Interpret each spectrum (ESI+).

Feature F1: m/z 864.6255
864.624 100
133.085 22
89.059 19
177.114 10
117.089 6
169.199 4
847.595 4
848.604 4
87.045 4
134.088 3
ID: Tentative composition C42H90NO16+. A better scan would help confirm this. Estimated probability 0.72. Elutes at 6.5 min.

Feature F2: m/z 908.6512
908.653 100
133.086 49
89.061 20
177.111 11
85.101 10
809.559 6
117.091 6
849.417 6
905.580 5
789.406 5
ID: Likely formula C44H90O17 ([M+NH4]+, ion C44H94NO17+). A better scan would help confirm this. Estimated probability 0.70. Elutes at 6.5 min.
Chance of each structure for C44H90O17 [M+NH4]+: CCCCCCCCCCCCOCCOCCOCCOCCOCCOCCOCCOCCOCCOCCOCCOCCOCCOCCOCCOCCO 0.24 | other 0.76

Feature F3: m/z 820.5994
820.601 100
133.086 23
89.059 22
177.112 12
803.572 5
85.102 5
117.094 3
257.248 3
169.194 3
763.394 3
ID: Neutral losses: NH3 to 803.572. Likely formula C40H82O15 ([M+NH4]+, ion C40H86NO15+). A better scan would help confirm this. Estimated probability 0.70. Elutes at 6.5 min.
Chance of each structure for C40H82O15 [M+NH4]+: CCCCCCCCCCCCOCCOCCOCCOCCOCCOCCOCCOCCOCCOCCOCCOCCOCCOCCO 0.24 | CCCCCCOCCOCCOCCOCCOCCOCCOCCOCCOCCOCCOCCOCCOCCOCCOCCCCCC 0.10 | other 0.66

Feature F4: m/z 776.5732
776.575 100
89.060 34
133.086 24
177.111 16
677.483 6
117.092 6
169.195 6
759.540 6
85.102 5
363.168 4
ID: Tentatively CCCCCCCCCCCCOCCOCCOCCOCCOCCOCCOCCOCCOCCOCCOCCOCCOCCO or a related isomer (C38H78O14, [M+NH4]+). Estimated probability 0.51. Elutes at 6.5 min.
Chance of each structure for C38H78O14 [M+NH4]+: CCCCCCCCCCCCOCCOCCOCCOCCOCCOCCOCCOCCOCCOCCOCCOCCOCCO 0.37 | other 0.63

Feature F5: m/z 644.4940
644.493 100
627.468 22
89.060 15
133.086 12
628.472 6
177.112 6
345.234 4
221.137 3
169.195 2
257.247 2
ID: Neutral losses: NH3 to 627.468. Tentatively CCCCCCCCCCCCOCCOCCOCCOCCOCCOCCOCCOCCOCCOCCO or a related isomer (C32H66O11, [M+NH4]+). Estimated probability 0.51. Elutes at 6.5 min.
Chance of each structure for C32H66O11 [M+NH4]+: CCCCCCCCCCCCOCCOCCOCCOCCOCCOCCOCCOCCOCCOCCO 0.51 | other 0.49

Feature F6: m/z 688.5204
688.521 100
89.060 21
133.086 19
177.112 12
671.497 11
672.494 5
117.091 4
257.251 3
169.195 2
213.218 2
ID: Likely formula C34H70O12 ([M+NH4]+, ion C34H74NO12+). Estimated probability 0.86. Elutes at 6.5 min.
Chance of each structure for C34H70O12 [M+NH4]+: CCCCCCCCCCCCOCCOCCOCCOCCOCCOCCOCCOCCOCCOCCOCCO 0.48 | other 0.52

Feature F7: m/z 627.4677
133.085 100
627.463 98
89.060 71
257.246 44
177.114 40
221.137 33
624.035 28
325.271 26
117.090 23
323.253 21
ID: Tentatively CCCCCCCCCCCCOCCOCCOCCOCCOCCOCCOCCOCCOCCOCCO or a related isomer (C32H66O11, [M+H]+). Estimated probability 0.68. Elutes at 6.5 min.
Chance of each structure for C32H66O11 [M+H]+: CCCCCCCCCCCCOCCOCCOCCOCCOCCOCCOCCOCCOCCOCCO 0.68 | other 0.32

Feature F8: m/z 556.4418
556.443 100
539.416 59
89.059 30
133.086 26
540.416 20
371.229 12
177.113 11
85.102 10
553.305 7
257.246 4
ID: Tentative composition C28H62NO9+. A better scan would help confirm this. Elutes at 6.6 min.

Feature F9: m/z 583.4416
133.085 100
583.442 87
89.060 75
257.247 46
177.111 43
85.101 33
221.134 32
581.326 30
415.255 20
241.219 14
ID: Tentatively Polidocanol, CCCCCCCCCCCCOCCOCCOCCOCCOCCOCCOCCOCCOCCO or a related isomer (C30H62O10, [M+H]+). Another ion of the same compound would help confirm this. Estimated probability 0.53. Elutes at 6.6 min.

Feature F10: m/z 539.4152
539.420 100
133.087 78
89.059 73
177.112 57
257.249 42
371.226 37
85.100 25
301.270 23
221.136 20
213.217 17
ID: Small ions: 89.059 C4H9O2+. Possible markers: 89.059 (polyethylene glycol unit). No formula scored well. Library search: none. Elutes at 6.6 min.

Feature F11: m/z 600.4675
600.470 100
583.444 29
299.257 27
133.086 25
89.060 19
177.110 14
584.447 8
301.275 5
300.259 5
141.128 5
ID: The ion is C30H66NO10+. A better scan would help confirm this. Estimated probability 0.98. Elutes at 6.6 min.

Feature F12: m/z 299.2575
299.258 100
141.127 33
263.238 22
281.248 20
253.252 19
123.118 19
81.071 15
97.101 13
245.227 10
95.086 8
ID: Neutral losses: CH2O2 to 253.252. The ion is C18H35O3+. A better scan would help confirm this. Estimated probability 0.96. Elutes at 6.6 min.
Chance of each structure for C18H34O3 [M+H]+: FA 18:1+1O, CCCCCCCCC1OC1CCCCCCCC(=O)O 0.23 | 10-Oxooctadecanoic acid, CCCCCCCCC(=O)CCCCCCCCC(=O)O 0.09 | 9-Oxooctadecanoic acid, CCCCCCCCCC(=O)CCCCCCCC(=O)O 0.03 | 15-oxo-octadecanoic acid, CCCC(=O)CCCCCCCCCCCCCC(=O)O 0.03 | other 0.62

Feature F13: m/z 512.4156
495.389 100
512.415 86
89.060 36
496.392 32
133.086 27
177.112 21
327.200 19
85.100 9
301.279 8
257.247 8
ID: Neutral losses: NH3 to 495.389. Tentatively Dodecylheptaglycol, CCCCCCCCCCCCOCCOCCOCCOCCOCCOCCOCCO or a related isomer (C26H54O8, [M+NH4]+). Estimated probability 0.68. Elutes at 6.6 min.
Chance of each structure for C26H54O8 [M+NH4]+: Dodecylheptaglycol, CCCCCCCCCCCCOCCOCCOCCOCCOCCOCCOCCO 0.68 | other 0.32

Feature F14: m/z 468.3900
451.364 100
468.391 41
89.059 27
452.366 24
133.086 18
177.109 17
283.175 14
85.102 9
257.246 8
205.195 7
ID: Tentative composition C24H54NO7+. A better scan would help confirm this. Elutes at 6.6 min.

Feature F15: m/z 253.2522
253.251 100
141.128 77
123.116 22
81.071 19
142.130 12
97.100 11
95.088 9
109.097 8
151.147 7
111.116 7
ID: Likely formula C17H32O ([M+H]+, ion C17H33O+). A better scan would help confirm this. Estimated probability 0.83. Elutes at 6.6 min.
Chance of each structure for C17H32O [M+H]+: heptadec-16-en-7-one, C=CCCCCCCCCC(=O)CCCCCC 0.13 | Siphonarienone, CCCC(C)CC(C)CC(C)C=C(C)C(=O)CC 0.11 | heptadec-6-en-2-one, CCCCCCCCCCC=CCCCC(C)=O 0.04 | 1,16-Heptadecadien-3-one, C=CCCCCCCCCCCCCC(=O)CC 0.04 | other 0.68

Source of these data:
Sample origin: Homo sapiens
Mass spectrometer: maXis impact HD
Extract: 90% ethanol-water
Method: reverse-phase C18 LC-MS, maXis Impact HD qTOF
Material: stool (fecal swab)
Data set: American Gut Phase 1 - Metabolomics
Keywords: human, stool, fecal, metabolome
Accession: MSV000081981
